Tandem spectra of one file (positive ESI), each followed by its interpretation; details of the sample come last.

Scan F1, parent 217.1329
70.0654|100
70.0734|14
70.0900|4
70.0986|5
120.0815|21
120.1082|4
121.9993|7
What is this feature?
Fragment formulas: 120.0815 C8H10N+, 70.0654 C4H8N+. Likely formula C13H16N2O ([M+H]+, ion C13H17N2O+). Estimated probability 0.86. RT = 260 s

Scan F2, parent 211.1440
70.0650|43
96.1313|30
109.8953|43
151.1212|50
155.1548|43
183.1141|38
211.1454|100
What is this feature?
The ion is C11H19N2O2+. A better scan would help confirm this. RT = 262 s

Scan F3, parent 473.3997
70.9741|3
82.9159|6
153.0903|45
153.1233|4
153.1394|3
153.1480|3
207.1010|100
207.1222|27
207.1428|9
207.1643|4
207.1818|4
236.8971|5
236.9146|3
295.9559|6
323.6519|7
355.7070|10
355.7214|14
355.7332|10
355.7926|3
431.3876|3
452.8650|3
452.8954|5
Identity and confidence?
Tentatively alpha-TOCHOPHERYL ACETATE, CC(=O)Oc1c(C)c(C)c2c(c1C)CCC(C)(CCCC(C)CCCC(C)CCCC(C)C)O2 or a related isomer (C31H52O3, [M+H]+). Class: Prenol lipids. Estimated probability 0.62. RT = 274 s.
Chance of each structure for C31H52O3 [M+H]+: alpha-TOCHOPHERYL ACETATE, CC(=O)Oc1c(C)c(C)c2c(c1C)CCC(C)(CCCC(C)CCCC(C)CCCC(C)C)O2, p=0.62 | something else, p=0.38

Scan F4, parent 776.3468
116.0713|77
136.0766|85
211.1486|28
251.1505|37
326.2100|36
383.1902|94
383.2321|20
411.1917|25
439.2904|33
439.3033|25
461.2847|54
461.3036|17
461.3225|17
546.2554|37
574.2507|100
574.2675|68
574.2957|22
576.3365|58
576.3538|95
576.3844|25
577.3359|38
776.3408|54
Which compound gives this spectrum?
Formula: undetermined. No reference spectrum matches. RT = 290 s

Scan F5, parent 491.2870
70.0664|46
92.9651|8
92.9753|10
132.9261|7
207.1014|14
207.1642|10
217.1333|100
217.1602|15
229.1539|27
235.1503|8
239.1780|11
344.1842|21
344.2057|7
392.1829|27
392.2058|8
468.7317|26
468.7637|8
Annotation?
Tentative composition C25H39N4O6+. The call may need more than this one scan. Estimated probability 0.70. RT = 295 s.
Chance of each structure for C25H38N4O6 [M+H]+: tyrosyl-l-valyl-l-prolyl-l-leucine, CC(C)CC(NC(=O)C1CCCN1C(=O)C(NC(=O)C(N)Cc1ccc(O)cc1)C(C)C)C(=O)O, p=0.24 | CCC(C)C(NC(=O)C1CCCN1C(=O)C(NC(=O)C(N)Cc1ccc(O)cc1)C(C)C)C(=O)O (in silico), p=0.03 | something else, p=0.73

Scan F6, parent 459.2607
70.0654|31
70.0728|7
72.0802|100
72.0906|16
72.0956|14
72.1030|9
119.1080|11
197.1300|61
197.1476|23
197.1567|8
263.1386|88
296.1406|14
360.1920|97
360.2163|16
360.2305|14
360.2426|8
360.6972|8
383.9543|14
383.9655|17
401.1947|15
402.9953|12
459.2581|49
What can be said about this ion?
Assigned ions: 360.1920 C19H26N3O4+, 72.0802 C4H10N+. Likely formula C24H34N4O5 ([M+H]+, ion C24H35N4O5+). Estimated probability 0.82. RT = 298 s.
Chance of each structure for C24H34N4O5 [M+H]+: CC(C)C(N)C(=O)N1CCCC1C(=O)N1CCCC1C(=O)NC(Cc1ccccc1)C(=O)O (in silico), p=0.10 | CC(C)C(N)C(=O)N1CCCC1C(=O)NC(Cc1ccccc1)C(=O)N1CCCC1C(=O)O (in silico), p=0.04 | something else, p=0.86

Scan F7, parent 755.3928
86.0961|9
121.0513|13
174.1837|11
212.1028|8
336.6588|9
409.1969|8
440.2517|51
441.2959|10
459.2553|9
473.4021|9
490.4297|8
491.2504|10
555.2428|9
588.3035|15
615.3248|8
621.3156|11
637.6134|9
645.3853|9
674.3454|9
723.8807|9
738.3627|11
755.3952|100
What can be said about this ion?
Precursor loses NH3 to 738.3627. Formula: undetermined. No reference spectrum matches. RT = 300 s

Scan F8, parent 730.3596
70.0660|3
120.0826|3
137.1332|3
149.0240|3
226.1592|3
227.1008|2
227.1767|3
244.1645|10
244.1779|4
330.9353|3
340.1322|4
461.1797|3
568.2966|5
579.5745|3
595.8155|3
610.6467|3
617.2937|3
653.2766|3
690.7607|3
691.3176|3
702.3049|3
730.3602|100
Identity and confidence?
Formula: undetermined. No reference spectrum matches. RT = 313 s

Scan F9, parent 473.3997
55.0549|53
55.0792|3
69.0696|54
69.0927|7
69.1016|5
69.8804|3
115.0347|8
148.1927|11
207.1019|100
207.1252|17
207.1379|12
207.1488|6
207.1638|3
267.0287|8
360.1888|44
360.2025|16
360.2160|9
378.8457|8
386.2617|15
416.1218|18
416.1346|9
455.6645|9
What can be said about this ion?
Fragments: 207.1019 C12H15O3+, 69.0696 C5H9+. Tentatively alpha-TOCHOPHERYL ACETATE, CC(=O)Oc1c(C)c(C)c2c(c1C)CCC(C)(CCCC(C)CCCC(C)CCCC(C)C)O2 or a related isomer (C31H52O3, [M+H]+). Class: Prenol lipids. Estimated probability 0.54. RT = 332 s.
Chance of each structure for C31H52O3 [M+H]+: alpha-TOCHOPHERYL ACETATE, CC(=O)Oc1c(C)c(C)c2c(c1C)CCC(C)(CCCC(C)CCCC(C)CCCC(C)C)O2, p=0.54 | CC(=O)Oc1c(C)c(C)c(O)c(CC=C(C)CCCC(C)CCCC(C)CCCC(C)C)c1C (in silico), p=0.03 | something else, p=0.43

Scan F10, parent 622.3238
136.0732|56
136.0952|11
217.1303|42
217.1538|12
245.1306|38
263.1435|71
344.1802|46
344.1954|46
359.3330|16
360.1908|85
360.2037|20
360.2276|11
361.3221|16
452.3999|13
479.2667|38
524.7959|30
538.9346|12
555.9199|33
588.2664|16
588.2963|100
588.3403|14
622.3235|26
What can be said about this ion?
Main product ions: 360.1908 C19H26N3O4+, 263.1435 C19H19O+. Tentative composition C33H44N5O7+. Estimated probability 0.69. RT = 342 s.
Chance of each structure for C33H43N5O7 [M+H]+: CC(C)C(NC(=O)C(N)Cc1ccc(O)cc1)C(=O)N1CCCC1C(=O)NC(Cc1ccccc1)C(=O)N1CCCC1C(=O)O, p=0.30 | something else, p=0.70

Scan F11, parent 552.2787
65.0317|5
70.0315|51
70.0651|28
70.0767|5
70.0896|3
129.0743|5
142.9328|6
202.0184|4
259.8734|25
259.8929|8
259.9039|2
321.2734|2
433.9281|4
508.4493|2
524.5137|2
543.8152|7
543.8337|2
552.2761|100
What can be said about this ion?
The ion is C27H39N5NaO6+. This ion alone may not settle the call. RT = 351 s

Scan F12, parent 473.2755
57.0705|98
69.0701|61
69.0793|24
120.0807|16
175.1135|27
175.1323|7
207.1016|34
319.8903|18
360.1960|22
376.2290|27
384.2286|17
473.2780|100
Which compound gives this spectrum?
Formula: undetermined. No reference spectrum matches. RT = 390 s

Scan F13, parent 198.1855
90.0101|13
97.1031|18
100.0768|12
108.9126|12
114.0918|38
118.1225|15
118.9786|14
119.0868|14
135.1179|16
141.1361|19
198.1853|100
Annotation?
Fragment formulas: 118.1225 C6H16NO+, 114.0918 C6H12NO+. Likely formula C12H23NO ([M+H]+, ion C12H24NO+). RT = 500 s

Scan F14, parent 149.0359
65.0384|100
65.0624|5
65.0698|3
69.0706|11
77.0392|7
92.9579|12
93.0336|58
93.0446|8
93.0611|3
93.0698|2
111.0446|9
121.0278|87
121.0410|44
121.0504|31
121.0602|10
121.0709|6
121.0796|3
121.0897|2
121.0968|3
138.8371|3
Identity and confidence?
Precursor loses CO to 121.0410, HPO3 to 69.0706. Formula: undetermined. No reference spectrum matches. RT = 557 s

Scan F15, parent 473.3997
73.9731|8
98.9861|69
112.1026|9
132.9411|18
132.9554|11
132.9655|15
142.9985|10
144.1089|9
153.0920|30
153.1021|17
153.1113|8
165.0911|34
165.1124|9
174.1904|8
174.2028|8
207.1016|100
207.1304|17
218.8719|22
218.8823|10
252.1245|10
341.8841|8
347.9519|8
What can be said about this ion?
Main product ions: 207.1016 C12H15O3+, 165.0911 C10H13O2+. Tentatively alpha-TOCHOPHERYL ACETATE, CC(=O)Oc1c(C)c(C)c2c(c1C)CCC(C)(CCCC(C)CCCC(C)CCCC(C)C)O2 or a related isomer (C31H52O3, [M+H]+). Much of the strong signal is not assigned to this ion. RT = 588 s

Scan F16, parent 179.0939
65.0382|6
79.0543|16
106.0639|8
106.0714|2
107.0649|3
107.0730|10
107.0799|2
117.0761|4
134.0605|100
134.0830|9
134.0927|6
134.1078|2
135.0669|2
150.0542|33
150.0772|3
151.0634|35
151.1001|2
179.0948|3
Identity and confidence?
Precursor loses C2H4 to 151.0634. Formula: undetermined. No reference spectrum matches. RT = 593 s

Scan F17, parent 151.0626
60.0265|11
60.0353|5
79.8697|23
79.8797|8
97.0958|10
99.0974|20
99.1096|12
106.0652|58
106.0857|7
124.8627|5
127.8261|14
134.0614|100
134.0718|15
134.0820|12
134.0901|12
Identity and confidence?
Formula: undetermined. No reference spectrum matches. RT = 604 s

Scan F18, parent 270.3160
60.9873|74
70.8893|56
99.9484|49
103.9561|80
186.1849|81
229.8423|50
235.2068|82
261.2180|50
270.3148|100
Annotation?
Tentative composition C18H40N+. Much of the strong signal is not assigned to this ion. RT = 650 s

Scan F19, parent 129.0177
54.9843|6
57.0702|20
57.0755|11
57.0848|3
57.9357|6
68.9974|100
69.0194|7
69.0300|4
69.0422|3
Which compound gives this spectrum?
Precursor loses C2H4O2 to 68.9974. The ion is C5H5O4+. A better scan would help confirm this. Estimated probability 0.93. RT = 785 s

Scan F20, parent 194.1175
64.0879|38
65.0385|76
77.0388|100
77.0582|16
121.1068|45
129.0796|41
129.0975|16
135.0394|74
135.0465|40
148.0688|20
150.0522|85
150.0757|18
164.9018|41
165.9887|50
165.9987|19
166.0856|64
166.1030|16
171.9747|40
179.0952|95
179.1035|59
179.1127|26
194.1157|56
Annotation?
Precursor loses C2H4 to 166.0856. Formula: undetermined. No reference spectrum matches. RT = 830 s

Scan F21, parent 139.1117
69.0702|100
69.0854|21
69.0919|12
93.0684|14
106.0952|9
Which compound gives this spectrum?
Likely formula C9H14O ([M+H]+, ion C9H15O+). Estimated probability 0.75. RT = 840 s.
Chance of each structure: 1-cyclopentylcyclopropane-1-carbaldehyde, O=CC1(C2CCCC2)CC1 as [M+H]+, p=0.17 | Ethyl 4-heptenoate, CCC=CCCC(=O)OCC as [M+H-H2O]+, p=0.12 | 2-cyclopent-2-en-1-ylbutanal, CCC(C=O)C1C=CCC1 as [M+H]+, p=0.04 | 2-cyclopent-3-en-1-ylbutanal, CCC(C=O)C1CC=CC1 as [M+H]+, p=0.03 | something else, p=0.64

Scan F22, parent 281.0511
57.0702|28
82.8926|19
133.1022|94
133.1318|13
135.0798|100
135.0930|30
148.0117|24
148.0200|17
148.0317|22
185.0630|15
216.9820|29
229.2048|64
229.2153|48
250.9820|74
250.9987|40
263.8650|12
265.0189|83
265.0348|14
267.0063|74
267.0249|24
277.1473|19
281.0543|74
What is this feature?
Formula: undetermined. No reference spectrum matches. RT = 876 s

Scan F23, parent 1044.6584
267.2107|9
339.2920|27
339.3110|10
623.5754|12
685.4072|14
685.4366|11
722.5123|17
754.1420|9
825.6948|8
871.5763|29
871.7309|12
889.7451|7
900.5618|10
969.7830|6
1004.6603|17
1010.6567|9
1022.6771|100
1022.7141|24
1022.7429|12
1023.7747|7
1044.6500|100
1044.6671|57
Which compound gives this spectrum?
Tentative composition C52H91N7NaO13+. This ion alone may not settle the call. Estimated probability 0.76. RT = 966 s

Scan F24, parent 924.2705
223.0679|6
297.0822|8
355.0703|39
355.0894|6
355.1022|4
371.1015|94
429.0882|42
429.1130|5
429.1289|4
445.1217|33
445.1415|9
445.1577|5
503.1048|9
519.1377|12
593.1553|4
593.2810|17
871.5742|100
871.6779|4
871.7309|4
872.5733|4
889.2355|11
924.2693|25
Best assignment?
Likely siloxane background ion. A better scan would help confirm this. Estimated probability 0.93. RT = 1033 s

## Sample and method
Organism: Bacillus subtilis
Acquired on: 6545 Q-TOF LC/MS
Preparation in this study: Culture extracts analysed by LC-MS/MS on an Agilent 6545 Q-TOF.
This injection: strain: NCIB 3610
Title: Bacillus subtilis 3610 TTC induction preliminary results v1
